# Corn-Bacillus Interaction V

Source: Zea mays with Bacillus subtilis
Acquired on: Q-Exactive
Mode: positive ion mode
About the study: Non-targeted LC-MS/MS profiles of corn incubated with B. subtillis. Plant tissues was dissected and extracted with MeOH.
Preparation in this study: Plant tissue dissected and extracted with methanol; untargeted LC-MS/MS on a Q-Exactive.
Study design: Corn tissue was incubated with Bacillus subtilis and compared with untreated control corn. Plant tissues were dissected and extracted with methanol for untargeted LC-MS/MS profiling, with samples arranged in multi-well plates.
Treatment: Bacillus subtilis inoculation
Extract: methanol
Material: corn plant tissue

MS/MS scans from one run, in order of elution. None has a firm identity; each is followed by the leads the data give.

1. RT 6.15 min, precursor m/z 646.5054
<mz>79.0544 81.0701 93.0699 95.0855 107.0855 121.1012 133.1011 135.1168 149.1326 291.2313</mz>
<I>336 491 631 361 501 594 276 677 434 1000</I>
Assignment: Small ions: 149.1326 C11H17+, 135.1168 C10H15+, 133.1011 C10H13+, 121.1012 C9H13+, 107.0855 C8H11+, 95.0855 C7H11+, 93.0699 C7H9+, 81.0701 C6H9+, 79.0544 C6H7+. Ranked ion formulas (unconfirmed): C39H68NO6+ 0.45. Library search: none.

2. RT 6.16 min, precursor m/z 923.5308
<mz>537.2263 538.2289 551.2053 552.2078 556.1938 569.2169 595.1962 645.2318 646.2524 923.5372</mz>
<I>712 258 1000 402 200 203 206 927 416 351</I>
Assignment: Likely formula C55H72N4O7 ([M+Na]+, ion C55H72N4NaO7+). Another ion of the same compound would help confirm this. Estimated probability 0.73.
Annotated peaks: 923.5372 = precursor | 595.1962 = C34H28N4NaO5+

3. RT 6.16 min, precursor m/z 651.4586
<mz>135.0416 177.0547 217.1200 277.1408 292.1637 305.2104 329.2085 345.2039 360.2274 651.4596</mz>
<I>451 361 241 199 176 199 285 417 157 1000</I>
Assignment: No formula scored well. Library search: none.

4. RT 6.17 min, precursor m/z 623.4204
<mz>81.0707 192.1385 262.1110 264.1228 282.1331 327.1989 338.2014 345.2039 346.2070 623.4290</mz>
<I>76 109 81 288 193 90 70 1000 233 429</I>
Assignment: Small ions: 81.0707 C6H9+. No formula scored well. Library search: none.

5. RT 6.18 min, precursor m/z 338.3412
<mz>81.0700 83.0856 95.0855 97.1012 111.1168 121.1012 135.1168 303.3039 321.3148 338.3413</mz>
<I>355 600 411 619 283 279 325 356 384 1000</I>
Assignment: Likely formula C22H43NO ([M+H]+, ion C22H44NO+). Estimated probability 0.98.
Annotated peaks: 338.3413 = precursor | 321.3148 = C22H41O+ (loss of NH3) | 303.3039 = C22H39+ (loss of H2O + NH3) | 135.1168 = C10H15+ | 121.1012 = C9H13+ | 111.1168 = C8H15+ | 97.1012 = C7H13+ | 95.0855 = C7H11+ | 83.0856 = C6H11+ | 81.0700 = C6H9+

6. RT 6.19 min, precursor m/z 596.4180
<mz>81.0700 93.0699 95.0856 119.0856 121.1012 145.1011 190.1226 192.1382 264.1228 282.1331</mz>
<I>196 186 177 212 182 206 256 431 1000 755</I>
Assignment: Small ions: 145.1011 C11H13+, 121.1012 C9H13+, 119.0856 C9H11+, 95.0856 C7H11+, 93.0699 C7H9+, 81.0700 C6H9+. Ranked ion formulas (unconfirmed): C33H58NO8+ 0.27. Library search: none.

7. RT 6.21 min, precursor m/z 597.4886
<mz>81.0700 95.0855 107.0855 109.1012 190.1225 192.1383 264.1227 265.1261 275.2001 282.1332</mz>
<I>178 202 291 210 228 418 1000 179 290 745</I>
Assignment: Composition C39H65O4+; not identified further. A better scan would help confirm this. Some main peaks are unassigned, so the spectrum may be mixed.

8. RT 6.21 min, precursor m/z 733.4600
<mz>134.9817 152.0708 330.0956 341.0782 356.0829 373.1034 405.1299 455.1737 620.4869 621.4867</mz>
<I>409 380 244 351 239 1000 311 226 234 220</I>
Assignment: No formula scored well. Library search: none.

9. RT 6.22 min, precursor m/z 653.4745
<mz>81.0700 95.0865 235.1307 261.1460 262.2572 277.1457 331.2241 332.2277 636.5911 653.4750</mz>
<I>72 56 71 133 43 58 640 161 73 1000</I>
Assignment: Ion formula probably C39H66NaO6+.
Annotated peaks: 653.4750 = precursor | 331.2241 = C19H32NaO3+ | 261.1460 = C14H22NaO3+ | 235.1307 = C12H20NaO3+ | 95.0865 = C7H11+ | 81.0700 = C6H9+

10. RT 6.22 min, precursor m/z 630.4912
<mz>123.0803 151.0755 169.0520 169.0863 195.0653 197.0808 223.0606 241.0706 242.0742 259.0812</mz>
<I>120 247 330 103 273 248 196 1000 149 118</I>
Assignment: Ion formula probably C35H68NO8+. A better scan would help confirm this. Estimated probability 0.79.
Annotated peaks: 259.0812 = C11H15O7+ | 241.0706 = C11H13O6+ | 223.0606 = C11H11O5+ | 197.0808 = C10H13O4+ | 195.0653 = C10H11O4+ | 169.0863 = C9H13O3+ | 169.0520 = C11H7NO+• | 151.0755 = C9H11O2+ | 123.0803 = C8H11O+

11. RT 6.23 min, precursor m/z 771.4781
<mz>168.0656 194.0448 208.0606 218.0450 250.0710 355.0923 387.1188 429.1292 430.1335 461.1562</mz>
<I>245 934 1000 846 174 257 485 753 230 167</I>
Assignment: No formula scored well. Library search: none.

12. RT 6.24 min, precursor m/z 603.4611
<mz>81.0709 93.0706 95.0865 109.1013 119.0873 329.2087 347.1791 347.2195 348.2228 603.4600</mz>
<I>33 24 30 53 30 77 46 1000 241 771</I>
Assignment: Likely formula C35H64O6 ([M+Na]+, ion C35H64NaO6+). A better scan would help confirm this. Estimated probability 0.70.
Annotated peaks: 603.4600 = precursor | 347.2195 = C19H32NaO4+ | 109.1013 = C8H13+

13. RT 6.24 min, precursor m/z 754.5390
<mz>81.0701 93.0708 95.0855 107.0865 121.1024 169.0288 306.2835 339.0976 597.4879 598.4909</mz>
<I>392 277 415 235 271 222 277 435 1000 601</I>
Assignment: Ion formula probably C42H77NO8P+. Estimated probability 0.83.
Annotated peaks: 339.0976 = C16H20O6P+ | 121.1024 = C9H13+ | 107.0865 = C8H11+ | 95.0855 = C7H11+ | 93.0708 = C7H9+ | 81.0701 = C6H9+

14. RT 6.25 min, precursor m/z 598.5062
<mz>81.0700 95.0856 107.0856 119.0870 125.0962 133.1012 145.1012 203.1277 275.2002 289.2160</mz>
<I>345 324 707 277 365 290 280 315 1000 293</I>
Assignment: Ion formula probably C35H68NO6+. Another ion of the same compound would help confirm this. Estimated probability 0.64.
Annotated peaks: 289.2160 = C19H29O2+ | 275.2002 = C18H27O2+ | 203.1277 = C10H19O4+ | 145.1012 = C11H13+ | 133.1012 = C10H13+ | 125.0962 = C8H13O+ | 107.0856 = C8H11+ | 95.0856 = C7H11+ | 81.0700 = C6H9+

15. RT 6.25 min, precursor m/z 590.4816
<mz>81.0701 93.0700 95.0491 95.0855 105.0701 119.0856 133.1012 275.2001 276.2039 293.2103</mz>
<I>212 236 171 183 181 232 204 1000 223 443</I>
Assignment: Ion formula probably C36H64NO5+. A better scan would help confirm this. Estimated probability 0.71.
Annotated peaks: 293.2103 = C18H29O3+ | 275.2001 = C18H27O2+ | 133.1012 = C10H13+ | 119.0856 = C9H11+ | 105.0701 = C8H9+ | 95.0855 = C7H11+ | 95.0491 = C6H7O+ | 93.0700 = C7H9+ | 81.0701 = C6H9+

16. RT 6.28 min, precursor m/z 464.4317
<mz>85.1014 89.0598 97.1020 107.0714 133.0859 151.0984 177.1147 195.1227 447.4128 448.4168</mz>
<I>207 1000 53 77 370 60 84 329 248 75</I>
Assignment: [M+NH4]+ of C26H54O5; a weak lead is 2-[2-[2-(2-octadecoxyethoxy)ethoxy]ethoxy]ethanol, CCCCCCCCCCCCCCCCCCOCCOCCOCCOCCO or something close to it. Likely class: Organooxygen compounds. Estimated probability 0.67.
Annotated peaks: 195.1227 = C8H19O5+ | 107.0714 = C4H11O3+ | 97.1020 = C7H13+ | 85.1014 = C6H13+
Possible structures for C26H54O5 [M+NH4]+ (probability): 0.67 2-[2-[2-(2-octadecoxyethoxy)ethoxy]ethoxy]ethanol, CCCCCCCCCCCCCCCCCCOCCOCCOCCOCCO | 0.33 not listed

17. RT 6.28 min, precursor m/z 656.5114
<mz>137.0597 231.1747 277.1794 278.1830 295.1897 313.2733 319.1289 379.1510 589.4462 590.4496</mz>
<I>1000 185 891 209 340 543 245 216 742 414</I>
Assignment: Likely formula C37H66O8 ([M+NH4]+, ion C37H70NO8+). Estimated probability 0.81.
Annotated peaks: 589.4462 = C36H61O6+ (loss of CH9NO2) | 313.2733 = C19H37O3+ | 295.1897 = C17H27O4+ | 277.1794 = C17H25O3+ | 231.1747 = C16H23O+ | 137.0597 = C8H9O2+

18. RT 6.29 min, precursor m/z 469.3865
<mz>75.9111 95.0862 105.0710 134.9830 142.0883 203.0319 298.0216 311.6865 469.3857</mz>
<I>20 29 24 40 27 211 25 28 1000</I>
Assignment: Composition C26H54NaO5+; not identified further. Another ion of the same compound would help confirm this.

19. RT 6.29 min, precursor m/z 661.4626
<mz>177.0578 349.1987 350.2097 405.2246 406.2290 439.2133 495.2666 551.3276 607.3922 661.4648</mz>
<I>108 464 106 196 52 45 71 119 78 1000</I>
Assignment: Ion formula probably C37H66NaO8+. Estimated probability 0.68.
Annotated peaks: 661.4648 = precursor | 405.2246 = C21H34NaO6+ | 350.2097 = C20H30O5+•
Possible structures for C37H66O8 [M+Na]+ (probability): 0.23 CCCCCCCCCCCCCCCC(=O)OCC(O)COC(=O)CC=CCC1C(O)CC(O)C1C=CC(O)CCCCC | 0.13 CCCCCC(O)C=CC1C(O)CC(O)C1CC=CCC(=O)OCC(O)COC(=O)CCCCCCCCCCCCC(C)C | 0.64 not listed

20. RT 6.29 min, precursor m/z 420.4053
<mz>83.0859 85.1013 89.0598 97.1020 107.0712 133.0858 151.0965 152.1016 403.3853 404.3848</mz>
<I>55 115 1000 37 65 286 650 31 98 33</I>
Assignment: [M+NH4]+ of C24H50O4; a weak lead is 2-[2-(2-octadecoxyethoxy)ethoxy]ethanol, CCCCCCCCCCCCCCCCCCOCCOCCOCCO or something close to it. Estimated probability 0.66.
Annotated peaks: 151.0965 = C6H15O4+ | 107.0712 = C4H11O3+ | 85.1013 = C6H13+ | 83.0859 = C6H11+
Possible structures for C24H50O4 [M+NH4]+ (probability): 0.66 2-[2-(2-octadecoxyethoxy)ethoxy]ethanol, CCCCCCCCCCCCCCCCCCOCCOCCOCCO | 0.03 CC(C)CCCCCCCCCCCCCCCOCCOCCOCCO (in silico) | 0.31 not listed

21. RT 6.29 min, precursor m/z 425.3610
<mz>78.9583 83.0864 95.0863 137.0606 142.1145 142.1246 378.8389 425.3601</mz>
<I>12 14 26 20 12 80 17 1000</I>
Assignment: Composition C24H50NaO4+; not identified further. Another ion of the same compound would help confirm this.

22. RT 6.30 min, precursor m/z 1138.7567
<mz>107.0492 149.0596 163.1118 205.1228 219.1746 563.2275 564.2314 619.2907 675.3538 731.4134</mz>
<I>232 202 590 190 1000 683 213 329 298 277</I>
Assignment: Ion formula probably C69H104NO12+. Estimated probability 0.55.
Annotated peaks: 731.4134 = C44H59O9+ | 675.3538 = C40H51O9+ | 219.1746 = C15H23O+ | 205.1228 = C13H17O2+ | 163.1118 = C11H15O+ | 149.0596 = C9H9O2+ | 107.0492 = C7H7O+
Possible structures for C69H100O12 [M+NH4]+ (probability): 0.11 CC(C)(C)c1cc(CCC(=O)OC(OC(=O)CCc2cc(C(C)(C)C)c(O)c(C(C)(C)C)c2)(OC(=O)CCc2cc(C(C)(C)C)c(O)c(C(C)(C)C)c2)OC(=O)CCc2cc(C(C)(C)C)c(O)c(C(C)(C)C)c2)cc(C(C)(C)C)c1O | 0.09 CC(C)(C)c1cc(CCC(=O)OCC(COC(=O)CCc2cc(C(C)(C)C)c(O)c(C(C)(C)C)c2)(COC(=O)CCc2cc(C(C)(C)C)c(O)c(C(C)(C)C)c2)COC(=O)CCc2cc(C(C)(C)C)c(O)c(C(C)(C)C)c2)ccc1O | 0.80 not listed

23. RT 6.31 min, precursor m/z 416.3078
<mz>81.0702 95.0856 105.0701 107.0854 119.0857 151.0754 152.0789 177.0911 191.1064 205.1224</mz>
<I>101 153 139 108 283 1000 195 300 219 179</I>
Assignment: Small ions: 119.0857 C9H11+, 107.0854 C8H11+, 105.0701 C8H9+, 95.0856 C7H11+, 81.0702 C6H9+. No formula scored well. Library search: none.

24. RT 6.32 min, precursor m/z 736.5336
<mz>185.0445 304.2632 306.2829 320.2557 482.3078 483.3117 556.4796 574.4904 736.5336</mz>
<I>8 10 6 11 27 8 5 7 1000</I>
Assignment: Ion formula probably C40H75NNaO9+. Estimated probability 0.68.
Annotated peaks: 736.5336 = precursor | 320.2557 = C18H35NNaO2+ | 185.0445 = C8H9O5+

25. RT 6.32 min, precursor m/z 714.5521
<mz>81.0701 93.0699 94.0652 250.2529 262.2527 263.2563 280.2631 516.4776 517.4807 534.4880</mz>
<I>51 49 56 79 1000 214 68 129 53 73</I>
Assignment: A weak lead: HexCer 34:2;O3, C40H75NO9, [M+H]+. Estimated probability 0.51.
Annotated peaks: 534.4880 = C34H64NO3+ | 516.4776 = C34H62NO2+ | 280.2631 = C18H34NO+ | 262.2527 = C18H32N+ | 250.2529 = C17H32N+ | 94.0652 = C6H8N+ | 93.0699 = C7H9+ | 81.0701 = C6H9+

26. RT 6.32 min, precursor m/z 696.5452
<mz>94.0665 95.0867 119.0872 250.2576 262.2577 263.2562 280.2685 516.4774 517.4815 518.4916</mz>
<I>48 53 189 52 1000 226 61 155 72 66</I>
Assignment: Ion formula probably C40H74NO8+. The call may need more than this one scan. Some main peaks are unassigned, so the spectrum may be mixed.

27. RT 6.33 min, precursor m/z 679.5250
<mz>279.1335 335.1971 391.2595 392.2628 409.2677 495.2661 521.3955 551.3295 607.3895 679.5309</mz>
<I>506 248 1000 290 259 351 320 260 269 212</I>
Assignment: No formula scored well. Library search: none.

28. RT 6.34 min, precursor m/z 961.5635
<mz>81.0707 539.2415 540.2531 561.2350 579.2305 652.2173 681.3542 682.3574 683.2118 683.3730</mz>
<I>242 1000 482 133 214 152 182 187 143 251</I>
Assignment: Small ions: 81.0707 C6H9+. No formula scored well. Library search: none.

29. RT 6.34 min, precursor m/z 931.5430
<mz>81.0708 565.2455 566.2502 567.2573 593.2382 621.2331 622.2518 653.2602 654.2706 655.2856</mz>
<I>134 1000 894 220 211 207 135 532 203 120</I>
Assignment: Small ions: 81.0708 C6H9+. No formula scored well. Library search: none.

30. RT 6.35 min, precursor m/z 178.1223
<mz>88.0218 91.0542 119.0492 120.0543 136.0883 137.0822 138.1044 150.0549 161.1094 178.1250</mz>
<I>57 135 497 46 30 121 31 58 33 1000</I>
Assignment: Precursor loses C3H9N to 119.0492. Small ions: 91.0542 C7H7+. Ranked ion formulas (unconfirmed): C11H16NO+ 0.22. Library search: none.

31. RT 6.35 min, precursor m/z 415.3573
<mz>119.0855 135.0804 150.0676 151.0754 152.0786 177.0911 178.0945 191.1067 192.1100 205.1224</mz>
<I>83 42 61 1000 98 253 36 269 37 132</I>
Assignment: Ion formula probably C28H47O2+. Estimated probability 0.87.
Annotated peaks: 205.1224 = C13H17O2+ | 191.1067 = C12H15O2+ | 177.0911 = C11H13O2+ | 151.0754 = C9H11O2+ | 135.0804 = C9H11O+ | 119.0855 = C9H11+
Possible structures for C28H46O2 [M+H]+ (probability): 0.28 CC(C)=CCCC(C)CCCC(C)CCCC1(C)CCc2cc(O)c(C)c(C)c2O1 | 0.13 CC(C)=CCCC(C)CCCC(C)CCCC1(C)CCc2c(C)c(O)cc(C)c2O1 | 0.59 not listed

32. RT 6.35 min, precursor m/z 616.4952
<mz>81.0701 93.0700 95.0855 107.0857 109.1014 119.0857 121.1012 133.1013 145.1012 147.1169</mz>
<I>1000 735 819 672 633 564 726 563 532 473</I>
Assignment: Likely formula C38H62O5 ([M+NH4]+, ion C38H66NO5+). Estimated probability 0.73.
Annotated peaks: 147.1169 = C11H15+ | 145.1012 = C11H13+ | 133.1013 = C10H13+ | 121.1012 = C9H13+ | 119.0857 = C9H11+ | 109.1014 = C8H13+ | 107.0857 = C8H11+ | 95.0855 = C7H11+ | 93.0700 = C7H9+ | 81.0701 = C6H9+

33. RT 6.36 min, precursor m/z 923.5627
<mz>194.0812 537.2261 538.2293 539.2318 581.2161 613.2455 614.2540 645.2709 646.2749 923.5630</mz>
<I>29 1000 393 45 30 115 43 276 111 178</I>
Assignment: Ion formula probably C56H76N4NaO6+. Another ion of the same compound would help confirm this. Estimated probability 0.73.
Annotated peaks: 923.5630 = precursor | 613.2455 = C35H34N4NaO5+

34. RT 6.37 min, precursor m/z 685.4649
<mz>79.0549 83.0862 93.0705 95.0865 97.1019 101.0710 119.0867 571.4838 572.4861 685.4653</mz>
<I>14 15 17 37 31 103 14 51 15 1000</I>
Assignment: Ion formula probably C41H65O8+. Another ion of the same compound would help confirm this.
